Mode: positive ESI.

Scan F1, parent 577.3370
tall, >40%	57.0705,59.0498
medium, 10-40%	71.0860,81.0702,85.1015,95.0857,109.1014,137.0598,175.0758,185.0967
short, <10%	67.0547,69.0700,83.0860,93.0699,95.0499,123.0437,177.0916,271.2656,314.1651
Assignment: Fragments with one fitting formula: 109.1014 C8H13+, 95.0857 C7H11+, 93.0699 C7H9+, 85.1015 C6H13+, 83.0860 C6H11+, 81.0702 C6H9+, 71.0860 C5H11+, 69.0700 C5H9+, 67.0547 C5H7+. Retention 455 s.

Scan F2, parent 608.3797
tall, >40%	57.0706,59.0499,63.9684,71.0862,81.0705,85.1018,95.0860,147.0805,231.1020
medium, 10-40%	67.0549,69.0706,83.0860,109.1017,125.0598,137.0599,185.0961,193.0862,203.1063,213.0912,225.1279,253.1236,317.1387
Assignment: Fragments with one fitting formula: 147.0805 C10H11O+, 125.0598 C7H9O2+, 109.1017 C8H13+, 95.0860 C7H11+, 85.1018 C6H13+, 83.0860 C6H11+, 81.0705 C6H9+. Retention 446 s.

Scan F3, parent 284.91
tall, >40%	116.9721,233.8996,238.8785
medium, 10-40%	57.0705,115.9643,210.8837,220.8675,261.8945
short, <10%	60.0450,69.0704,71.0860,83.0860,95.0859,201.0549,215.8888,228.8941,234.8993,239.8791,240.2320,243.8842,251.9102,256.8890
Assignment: Likely inorganic or metal-containing ion. (p = 0.80). Retention 454 s.

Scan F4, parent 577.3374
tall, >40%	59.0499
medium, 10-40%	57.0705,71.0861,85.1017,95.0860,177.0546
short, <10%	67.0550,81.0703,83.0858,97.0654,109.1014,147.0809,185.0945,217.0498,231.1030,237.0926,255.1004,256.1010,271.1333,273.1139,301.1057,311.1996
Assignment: Fragments with one fitting formula: 109.1014 C8H13+, 97.0654 C6H9O+, 95.0860 C7H11+, 85.1017 C6H13+, 81.0703 C6H9+, 71.0861 C5H11+. Retention 450 s.

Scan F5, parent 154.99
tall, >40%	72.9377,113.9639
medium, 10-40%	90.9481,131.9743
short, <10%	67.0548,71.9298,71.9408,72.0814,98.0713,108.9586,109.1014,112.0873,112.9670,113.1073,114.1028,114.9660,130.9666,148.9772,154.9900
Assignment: Likely inorganic or metal-containing ion. (p = 0.80). Retention 452 s.

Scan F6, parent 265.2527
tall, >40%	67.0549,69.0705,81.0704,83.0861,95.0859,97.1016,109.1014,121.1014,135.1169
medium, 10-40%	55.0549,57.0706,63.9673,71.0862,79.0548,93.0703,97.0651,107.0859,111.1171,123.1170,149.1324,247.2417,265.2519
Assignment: Fragments with one fitting formula: 149.1324 C11H17+, 135.1169 C10H15+, 123.1170 C9H15+, 121.1014 C9H13+, 111.1171 C8H15+, 109.1014 C8H13+, 107.0859 C8H11+, 97.1016 C7H13+, 97.0651 C6H9O+, 95.0859 C7H11+, 93.0703 C7H9+, 83.0861 C6H11+, 81.0704 C6H9+, 79.0548 C6H7+, 71.0862 C5H11+, 69.0705 C5H9+. Retention 453 s.

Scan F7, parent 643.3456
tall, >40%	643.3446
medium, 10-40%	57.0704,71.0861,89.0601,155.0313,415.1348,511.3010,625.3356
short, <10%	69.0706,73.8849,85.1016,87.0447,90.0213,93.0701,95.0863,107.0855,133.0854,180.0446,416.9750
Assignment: Fragments with one fitting formula: 107.0855 C8H11+, 93.0701 C7H9+, 89.0601 C4H9O2+, 87.0447 C4H7O2+, 85.1016 C6H13+, 71.0861 C5H11+, 57.0704 C4H9+. Retention 451 s.

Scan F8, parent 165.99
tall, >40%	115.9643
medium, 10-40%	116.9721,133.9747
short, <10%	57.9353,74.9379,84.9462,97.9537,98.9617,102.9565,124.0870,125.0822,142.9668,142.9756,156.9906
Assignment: Likely inorganic or metal-containing ion. (p = 0.80). Retention 452 s.

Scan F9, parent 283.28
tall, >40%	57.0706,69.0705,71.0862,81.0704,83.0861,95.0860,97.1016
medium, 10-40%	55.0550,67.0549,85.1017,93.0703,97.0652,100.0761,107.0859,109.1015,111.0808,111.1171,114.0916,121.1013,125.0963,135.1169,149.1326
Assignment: Fragments with one fitting formula: 83.0861 C6H11+, 81.0704 C6H9+, 71.0862 C5H11+, 69.0705 C5H9+. Retention 446 s.

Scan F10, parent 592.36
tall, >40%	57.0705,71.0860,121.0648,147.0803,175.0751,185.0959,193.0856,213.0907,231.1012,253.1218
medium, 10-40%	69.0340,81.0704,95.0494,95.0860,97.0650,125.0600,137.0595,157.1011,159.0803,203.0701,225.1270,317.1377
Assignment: Fragments with one fitting formula: 157.1011 C12H13+, 125.0600 C7H9O2+, 121.0648 C8H9O+, 97.0650 C6H9O+, 95.0860 C7H11+, 95.0494 C6H7O+, 81.0704 C6H9+, 71.0860 C5H11+, 69.0340 C4H5O+. Retention 446 s.

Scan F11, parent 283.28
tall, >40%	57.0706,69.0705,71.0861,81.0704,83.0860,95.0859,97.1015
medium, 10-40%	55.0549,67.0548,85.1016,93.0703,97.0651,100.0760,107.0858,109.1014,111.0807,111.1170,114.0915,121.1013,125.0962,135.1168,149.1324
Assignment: Fragments with one fitting formula: 83.0860 C6H11+, 81.0704 C6H9+, 71.0861 C5H11+, 69.0705 C5H9+, 67.0548 C5H7+. Retention 449 s.

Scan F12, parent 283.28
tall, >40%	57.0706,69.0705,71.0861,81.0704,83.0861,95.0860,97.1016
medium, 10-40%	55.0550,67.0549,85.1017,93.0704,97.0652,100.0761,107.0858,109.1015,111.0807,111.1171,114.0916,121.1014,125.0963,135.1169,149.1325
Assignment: Fragments with one fitting formula: 83.0861 C6H11+, 81.0704 C6H9+, 71.0861 C5H11+, 69.0705 C5H9+. Retention 453 s.

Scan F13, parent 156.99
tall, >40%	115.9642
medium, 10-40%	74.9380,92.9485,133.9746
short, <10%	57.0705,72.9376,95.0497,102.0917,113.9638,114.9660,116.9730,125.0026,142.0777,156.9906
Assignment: Likely inorganic or metal-containing ion. (p = 0.80). Retention 454 s.

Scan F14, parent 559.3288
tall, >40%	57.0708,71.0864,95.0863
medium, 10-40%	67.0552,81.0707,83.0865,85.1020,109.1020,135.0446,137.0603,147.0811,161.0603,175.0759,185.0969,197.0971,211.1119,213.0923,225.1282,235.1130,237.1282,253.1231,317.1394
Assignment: Fragments with one fitting formula: 137.0603 C8H9O2+. Retention 445 s.

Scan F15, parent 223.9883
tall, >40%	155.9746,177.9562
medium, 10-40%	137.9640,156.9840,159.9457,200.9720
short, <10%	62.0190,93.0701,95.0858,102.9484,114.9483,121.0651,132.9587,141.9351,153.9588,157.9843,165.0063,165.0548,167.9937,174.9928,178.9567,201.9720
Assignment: Likely inorganic or metal-containing ion. (p = 0.80). Retention 454 s.

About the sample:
Species: Euphorbiaceae
MS platform: Q-Exactive Plus
Preparation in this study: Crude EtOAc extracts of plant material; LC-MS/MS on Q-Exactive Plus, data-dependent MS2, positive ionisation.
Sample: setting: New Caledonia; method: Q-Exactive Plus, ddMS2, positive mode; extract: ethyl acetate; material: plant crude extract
Dataset: New Caledonian Euphorbiaceae part2
MassIVE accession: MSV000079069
